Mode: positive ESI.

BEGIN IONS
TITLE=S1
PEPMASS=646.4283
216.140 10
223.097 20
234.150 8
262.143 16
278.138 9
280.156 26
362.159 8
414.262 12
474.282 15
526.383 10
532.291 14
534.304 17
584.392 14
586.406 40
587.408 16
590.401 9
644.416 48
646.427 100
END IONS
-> Ion C35H61NNaO8+, likely [M+Na]+ of C35H61NO8; structure open. A better scan would help confirm this. Retention 8.3 min.
Peak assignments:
- 646.427 precursor
- 586.406 C33H57NNaO6+ (loss of C2H4O2)
- 534.304 C27H45NNaO8+
- 532.291 C27H43NNaO8+
- 474.282 C25H41NNaO6+
- 414.262 C23H37NNaO4+
- 362.159 C17H25NNaO6+
- 280.156 C15H22NO4+
- 234.150 C14H20NO2+
- 223.097 C12H15O4+
- 216.140 C14H18NO+

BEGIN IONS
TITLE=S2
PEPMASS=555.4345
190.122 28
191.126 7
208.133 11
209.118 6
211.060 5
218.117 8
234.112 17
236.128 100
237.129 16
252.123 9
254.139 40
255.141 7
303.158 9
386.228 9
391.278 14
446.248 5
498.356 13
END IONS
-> Tentative composition C31H59N2O6+. Another ion of the same compound would help confirm this. Retention 8.4 min.
Peak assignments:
- 391.278 C19H39N2O6+
- 303.158 C18H23O4+
- 254.139 C13H20NO4+
- 252.123 C13H18NO4+
- 236.128 C13H18NO3+
- 234.112 C13H16NO3+
- 218.117 C13H16NO2+
- 211.060 C10H11O5+
- 209.118 C12H17O3+
- 208.133 C12H18NO2+
- 190.122 C12H16NO+

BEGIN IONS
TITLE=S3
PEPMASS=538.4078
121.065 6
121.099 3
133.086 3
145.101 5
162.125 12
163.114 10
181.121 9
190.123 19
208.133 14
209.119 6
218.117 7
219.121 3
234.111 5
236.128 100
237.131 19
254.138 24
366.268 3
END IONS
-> Tentative composition C31H56NO6+. Retention 8.4 min.
Peak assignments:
- 254.138 C13H20NO4+
- 236.128 C13H18NO3+
- 234.111 C13H16NO3+
- 218.117 C13H16NO2+
- 209.119 C12H17O3+
- 208.133 C12H18NO2+
- 190.123 C12H16NO+
- 145.101 C11H13+
- 121.065 C8H9O+

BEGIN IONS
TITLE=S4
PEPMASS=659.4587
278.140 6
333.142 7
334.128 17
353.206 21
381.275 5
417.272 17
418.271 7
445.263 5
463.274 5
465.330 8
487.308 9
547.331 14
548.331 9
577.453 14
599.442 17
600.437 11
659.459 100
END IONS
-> Ion C36H64N2NaO7+, likely [M+Na]+ of C36H64N2O7; structure open. A better scan would help confirm this. Retention 8.4 min.
Peak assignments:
- 659.459 precursor
- 547.331 C28H48N2NaO7+
- 463.274 C23H40N2NaO6+
- 445.263 C23H38N2NaO5+
- 278.140 C15H20NO4+

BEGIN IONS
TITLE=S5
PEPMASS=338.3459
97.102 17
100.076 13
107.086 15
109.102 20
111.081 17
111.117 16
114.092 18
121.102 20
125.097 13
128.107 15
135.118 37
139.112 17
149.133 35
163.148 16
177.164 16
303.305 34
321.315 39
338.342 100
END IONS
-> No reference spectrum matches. No confident formula. By mass alone: 135.118 C10H15+, 125.097 C8H13O+, 121.102 C9H13+, 114.092 C6H12NO+, 111.117 C8H15+, 109.102 C8H13+, 107.086 C8H11+, 97.102 C7H13+. Retention 8.6 min.

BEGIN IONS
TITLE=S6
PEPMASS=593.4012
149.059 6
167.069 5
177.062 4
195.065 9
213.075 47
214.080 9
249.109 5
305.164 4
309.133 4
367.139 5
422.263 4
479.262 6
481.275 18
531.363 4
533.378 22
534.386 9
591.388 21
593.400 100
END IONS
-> Tentatively tris(2-ethylhexyl) 2-acetyloxypropane-1,2,3-tricarboxylate, CCCCC(CC)COC(=O)CC(CC(=O)OCC(CC)CCCC)(OC(C)=O)C(=O)OCC(CC)CCCC (C32H58O8, [M+Na]+). Class: Carboxylic acids and derivatives. Retention 8.7 min.
Possible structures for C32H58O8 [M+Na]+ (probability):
- tris(2-ethylhexyl) 2-acetyloxypropane-1,2,3-tricarboxylate, CCCCC(CC)COC(=O)CC(CC(=O)OCC(CC)CCCC)(OC(C)=O)C(=O)OCC(CC)CCCC: 0.56
- CC(=O)OC(CC(=O)OCCCCCC(C)C)(CC(=O)OCCCCCC(C)C)C(=O)OCCCCCC(C)C: 0.06
- other: 0.38
Peak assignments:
- 593.400 precursor
- 533.378 C30H54NaO6+ (loss of C2H4O2)
- 481.275 C24H42NaO8+
- 479.262 C24H40NaO8+
- 367.139 C16H24NaO8+
- 309.133 C16H21O6+
- 249.109 C12H18NaO4+
- 213.075 C10H13O5+
- 195.065 C10H11O4+
- 149.059 C9H9O2+

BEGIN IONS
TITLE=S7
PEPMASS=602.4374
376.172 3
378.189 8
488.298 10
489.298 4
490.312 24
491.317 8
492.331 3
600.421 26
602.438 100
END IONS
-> Tentative composition C34H61NNaO6+. A better scan would help confirm this. Retention 8.9 min.
Peak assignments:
- 602.438 precursor
- 490.312 C26H45NNaO6+
- 488.298 C26H43NNaO6+
- 378.189 C18H29NNaO6+
- 376.172 C18H27NNaO6+

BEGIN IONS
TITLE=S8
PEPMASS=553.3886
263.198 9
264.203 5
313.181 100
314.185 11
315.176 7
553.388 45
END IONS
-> Ion C30H58NaO5S+, likely [M+Na]+ of C30H58O5S; structure open. Retention 9.3 min.
Possible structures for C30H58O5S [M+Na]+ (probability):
- Didodecyl 3,3'-sulphinylbispropionate, CCCCCCCCCCCCOC(=O)CC[S+]([O-])CCC(=O)OCCCCCCCCCCCC: 0.37
- other: 0.63
Peak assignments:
- 553.388 precursor
- 263.198 C15H28NaO2+

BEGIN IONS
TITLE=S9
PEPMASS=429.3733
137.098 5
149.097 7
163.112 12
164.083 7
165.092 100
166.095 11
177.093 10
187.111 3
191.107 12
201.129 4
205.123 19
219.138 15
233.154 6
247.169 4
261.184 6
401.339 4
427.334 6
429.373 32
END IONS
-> Ion C29H49O2+, likely [M+H]+ of C29H48O2; structure open. Class: Prenol lipids. Retention 9.9 min.
Possible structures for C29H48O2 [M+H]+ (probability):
- C=C(C)CCCC(C)CCCC(C)CCCC1(C)CCc2c(C)c(O)c(C)c(C)c2O1: 0.30
- C=C(C)C(CCC(C)CCCC(C)C)CCC1(C)CCc2c(C)c(O)c(C)c(C)c2O1: 0.03
- other: 0.67
Peak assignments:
- 429.373 precursor
- 401.339 C27H45O2+ (loss of C2H4)
- 261.184 C17H25O2+
- 247.169 C16H23O2+
- 233.154 C15H21O2+
- 219.138 C14H19O2+
- 205.123 C13H17O2+
- 191.107 C12H15O2+
- 165.092 C10H13O2+
- 163.112 C11H15O+
- 149.097 C10H13O+

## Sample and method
Species: Capsicum annuum
Instrument: maXis
Study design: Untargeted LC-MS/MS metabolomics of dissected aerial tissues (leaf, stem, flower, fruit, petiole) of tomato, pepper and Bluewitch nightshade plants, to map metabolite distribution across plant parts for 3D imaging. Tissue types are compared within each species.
Sample: material: yellow leaf; method: maXis QTOF, C18, positive mode
Dataset: 3D Nightshade MaXis
